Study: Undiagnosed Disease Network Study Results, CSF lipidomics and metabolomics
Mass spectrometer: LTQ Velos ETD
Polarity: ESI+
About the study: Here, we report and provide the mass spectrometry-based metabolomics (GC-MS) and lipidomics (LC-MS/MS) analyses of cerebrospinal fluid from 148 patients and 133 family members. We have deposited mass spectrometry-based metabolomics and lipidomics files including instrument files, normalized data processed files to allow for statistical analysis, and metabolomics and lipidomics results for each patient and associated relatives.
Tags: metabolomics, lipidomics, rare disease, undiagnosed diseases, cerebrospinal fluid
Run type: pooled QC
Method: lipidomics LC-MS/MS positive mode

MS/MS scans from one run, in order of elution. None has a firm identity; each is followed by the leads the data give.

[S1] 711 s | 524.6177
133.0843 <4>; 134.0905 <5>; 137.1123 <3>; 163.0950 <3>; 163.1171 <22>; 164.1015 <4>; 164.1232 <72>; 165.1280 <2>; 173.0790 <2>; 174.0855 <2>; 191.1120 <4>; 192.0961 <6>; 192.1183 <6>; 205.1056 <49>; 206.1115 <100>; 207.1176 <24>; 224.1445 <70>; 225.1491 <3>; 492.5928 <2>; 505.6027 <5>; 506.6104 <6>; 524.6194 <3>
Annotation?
Reads as inorganic or metal-containing ion. This scan alone may not settle the call.

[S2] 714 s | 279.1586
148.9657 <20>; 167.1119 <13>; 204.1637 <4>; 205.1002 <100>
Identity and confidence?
Best ion formula, uncertain: C16H23O4+.

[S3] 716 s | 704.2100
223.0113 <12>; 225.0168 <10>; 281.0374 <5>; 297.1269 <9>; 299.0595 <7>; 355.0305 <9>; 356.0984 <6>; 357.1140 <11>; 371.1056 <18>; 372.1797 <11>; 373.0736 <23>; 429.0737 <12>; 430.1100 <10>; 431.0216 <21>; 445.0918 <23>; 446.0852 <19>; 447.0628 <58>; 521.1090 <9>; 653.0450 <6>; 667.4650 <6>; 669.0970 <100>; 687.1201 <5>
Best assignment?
Reads as siloxane background ion. This scan alone may not settle the call.

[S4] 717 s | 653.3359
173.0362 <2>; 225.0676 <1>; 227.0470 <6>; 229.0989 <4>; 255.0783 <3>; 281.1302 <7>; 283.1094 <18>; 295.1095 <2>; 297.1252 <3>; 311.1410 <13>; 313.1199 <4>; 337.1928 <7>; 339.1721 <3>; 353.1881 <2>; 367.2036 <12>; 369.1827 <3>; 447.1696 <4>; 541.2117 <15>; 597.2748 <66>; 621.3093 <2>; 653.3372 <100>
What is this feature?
Mass differences fit C4H8 to 597.2748. Candidate ion formulas, none certain: C34H55O8P2+, score 0.79. If right, neutral C34H54O8P2, [M+H]+.

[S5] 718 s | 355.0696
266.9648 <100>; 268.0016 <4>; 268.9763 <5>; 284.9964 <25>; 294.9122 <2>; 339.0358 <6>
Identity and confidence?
Reads as siloxane background ion. This scan alone may not settle the call.

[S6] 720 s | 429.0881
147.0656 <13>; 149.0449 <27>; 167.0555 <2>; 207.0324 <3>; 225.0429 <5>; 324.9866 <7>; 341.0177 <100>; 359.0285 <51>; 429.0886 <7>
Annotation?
Reads as siloxane background ion.

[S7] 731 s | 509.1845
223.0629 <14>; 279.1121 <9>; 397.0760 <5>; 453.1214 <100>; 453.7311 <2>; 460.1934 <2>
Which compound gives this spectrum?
Candidate ion formulas, none certain: C26H29N4O5S+, score 0.09.

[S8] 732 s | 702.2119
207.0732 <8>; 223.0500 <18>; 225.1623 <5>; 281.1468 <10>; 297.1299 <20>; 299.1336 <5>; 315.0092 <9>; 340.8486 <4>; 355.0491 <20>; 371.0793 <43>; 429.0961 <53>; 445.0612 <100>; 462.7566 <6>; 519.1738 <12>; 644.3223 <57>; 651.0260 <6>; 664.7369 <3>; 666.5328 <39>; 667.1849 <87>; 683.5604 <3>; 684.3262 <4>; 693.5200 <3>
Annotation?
Reads as siloxane background ion. This scan alone may not settle the call.

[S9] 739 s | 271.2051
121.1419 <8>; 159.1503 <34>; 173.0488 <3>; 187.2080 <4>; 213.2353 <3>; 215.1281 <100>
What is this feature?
Composition C19H27O+; not identified further. This scan alone may not settle the call. Much of the strong signal is not assigned to this ion.

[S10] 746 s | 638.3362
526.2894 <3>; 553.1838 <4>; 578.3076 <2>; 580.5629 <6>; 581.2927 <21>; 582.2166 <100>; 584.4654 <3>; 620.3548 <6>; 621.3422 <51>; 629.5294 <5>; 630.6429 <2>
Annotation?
Best ion formula, uncertain: C33H54NO7P2+. This ion alone may not settle the call. Much of the strong signal is not assigned to this ion.

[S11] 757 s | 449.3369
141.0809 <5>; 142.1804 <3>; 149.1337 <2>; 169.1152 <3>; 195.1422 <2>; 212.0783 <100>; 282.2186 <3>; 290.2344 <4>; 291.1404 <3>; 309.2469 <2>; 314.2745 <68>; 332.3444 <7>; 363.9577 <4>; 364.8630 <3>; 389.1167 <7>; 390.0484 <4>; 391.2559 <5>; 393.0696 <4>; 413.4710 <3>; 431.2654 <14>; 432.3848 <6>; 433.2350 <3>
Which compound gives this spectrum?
Best ion formula, uncertain: C26H45N2O4+. This scan alone may not settle the call.

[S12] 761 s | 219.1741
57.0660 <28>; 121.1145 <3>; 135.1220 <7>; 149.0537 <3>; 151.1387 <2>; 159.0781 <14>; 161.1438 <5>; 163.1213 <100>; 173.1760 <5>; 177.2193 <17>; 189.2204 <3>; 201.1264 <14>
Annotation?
Best ion formula, uncertain: C15H23O+. This scan alone may not settle the call. Much of the strong signal is not assigned to this ion.

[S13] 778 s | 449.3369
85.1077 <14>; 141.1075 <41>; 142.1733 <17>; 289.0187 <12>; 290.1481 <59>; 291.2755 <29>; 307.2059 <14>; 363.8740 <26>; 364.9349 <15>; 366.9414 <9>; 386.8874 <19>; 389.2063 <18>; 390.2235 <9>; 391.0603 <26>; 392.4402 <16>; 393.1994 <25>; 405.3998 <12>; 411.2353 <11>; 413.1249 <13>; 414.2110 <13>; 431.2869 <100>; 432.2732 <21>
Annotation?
Best ion formula, uncertain: C26H45N2O4+. This scan alone may not settle the call. Much of the strong signal is not assigned to this ion.

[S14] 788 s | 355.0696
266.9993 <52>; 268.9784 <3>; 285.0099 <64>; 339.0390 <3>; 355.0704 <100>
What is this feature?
Reads as siloxane background ion.

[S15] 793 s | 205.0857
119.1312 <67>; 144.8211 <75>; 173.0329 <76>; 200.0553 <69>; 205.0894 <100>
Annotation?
Best ion formula, uncertain: C12H13O3+.

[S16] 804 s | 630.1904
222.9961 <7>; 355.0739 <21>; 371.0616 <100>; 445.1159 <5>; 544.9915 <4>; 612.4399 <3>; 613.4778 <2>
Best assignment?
Reads as siloxane background ion. This scan alone may not settle the call.

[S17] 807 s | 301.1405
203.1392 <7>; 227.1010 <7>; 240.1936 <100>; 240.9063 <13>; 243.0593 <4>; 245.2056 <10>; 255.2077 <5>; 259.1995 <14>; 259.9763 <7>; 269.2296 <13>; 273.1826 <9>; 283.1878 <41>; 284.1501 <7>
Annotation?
Composition C16H22NaO4+; not identified further. This ion alone may not settle the call.

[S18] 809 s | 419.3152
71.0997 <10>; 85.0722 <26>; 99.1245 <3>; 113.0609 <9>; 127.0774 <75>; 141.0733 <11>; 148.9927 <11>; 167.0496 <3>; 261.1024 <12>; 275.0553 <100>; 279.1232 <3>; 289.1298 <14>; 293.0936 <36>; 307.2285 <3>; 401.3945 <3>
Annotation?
Composition C26H43O4+; not identified further. This scan alone may not settle the call. Much of the strong signal is not assigned to this ion.

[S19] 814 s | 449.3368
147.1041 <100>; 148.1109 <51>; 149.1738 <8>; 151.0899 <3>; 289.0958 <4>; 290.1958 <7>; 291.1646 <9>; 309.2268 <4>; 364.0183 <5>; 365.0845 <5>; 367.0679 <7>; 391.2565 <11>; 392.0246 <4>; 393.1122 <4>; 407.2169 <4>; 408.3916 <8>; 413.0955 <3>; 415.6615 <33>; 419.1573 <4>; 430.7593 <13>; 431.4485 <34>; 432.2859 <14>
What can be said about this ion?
Best ion formula, uncertain: C26H45N2O4+. This scan alone may not settle the call.

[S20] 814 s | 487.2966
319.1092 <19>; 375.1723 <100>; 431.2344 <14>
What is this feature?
Mass differences fit C4H8 to 431.2344. Fragments: 431.2344 C25H36O4P+, 375.1723 C21H28O4P+, 319.1092 C17H20O4P+. Tentatively CC(C)(C)c1cc2c(c(C(C)(C)C)c1)OP(=O)(O)Oc1c(cc(C(C)(C)C)cc1C(C)(C)C)C2 (C29H43O4P, [M+H]+).
Chance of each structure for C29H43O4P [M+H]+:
- CC(C)(C)c1cc2c(c(C(C)(C)C)c1)OP(=O)(O)Oc1c(cc(C(C)(C)C)cc1C(C)(C)C)C2, p=54%
- CC(C)(C)c1ccc2c(C(C)(C)C)c1Cc1c(C(C)(C)C)ccc(c1C(C)(C)C)OP(=O)(O)O2, p=4%
- COP1(=O)Oc2c(cc(C(C)(C)C)cc2C(C)(C)C)-c2cc(C(C)(C)C)cc(C(C)(C)C)c2O1, p=4%
- CC(C)(C)c1cc2c(c(C(C)(C)C)c1)Cc1c(cc(C(C)(C)C)cc1C(C)(C)C)OP(=O)(O)O2, p=4%
- other, p=34%

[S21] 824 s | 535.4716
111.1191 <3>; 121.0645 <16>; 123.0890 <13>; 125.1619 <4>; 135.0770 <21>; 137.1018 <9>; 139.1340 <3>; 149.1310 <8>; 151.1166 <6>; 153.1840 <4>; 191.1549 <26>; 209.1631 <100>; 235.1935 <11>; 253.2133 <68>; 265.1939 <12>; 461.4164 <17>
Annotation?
Composition C34H63O4+; not identified further. This scan alone may not settle the call.

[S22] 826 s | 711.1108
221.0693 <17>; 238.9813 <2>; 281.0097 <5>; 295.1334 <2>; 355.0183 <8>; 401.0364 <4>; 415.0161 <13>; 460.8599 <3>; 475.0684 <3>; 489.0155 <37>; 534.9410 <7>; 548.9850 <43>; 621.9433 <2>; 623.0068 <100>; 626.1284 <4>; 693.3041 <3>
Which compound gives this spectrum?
Reads as siloxane background ion. This scan alone may not settle the call.
